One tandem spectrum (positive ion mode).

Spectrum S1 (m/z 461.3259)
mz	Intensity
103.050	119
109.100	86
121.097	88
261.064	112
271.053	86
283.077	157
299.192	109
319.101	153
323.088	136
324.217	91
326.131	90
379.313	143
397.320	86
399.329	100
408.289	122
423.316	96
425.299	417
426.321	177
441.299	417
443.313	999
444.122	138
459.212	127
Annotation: Neutral losses: H2O to 443.313, 2 H2O to 425.299. Ion formula probably C28H45O5+. Observed at 17.2 min.

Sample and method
Source: Bacteria (unidentified marine isolate)
Acquired on: micrOTOF-Q II
Study design: Marine bacteria isolates were grown in A1 liquid medium and extracted with ethyl acetate for molecular networking. Isolates are annotated with insecticidal and cytotoxic activity and origin.
Material: bacterial culture extract
Insecticidal activity class: C
Method: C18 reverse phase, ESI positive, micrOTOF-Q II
Medium: A1 liquid medium
Extract: ethyl acetate
Study: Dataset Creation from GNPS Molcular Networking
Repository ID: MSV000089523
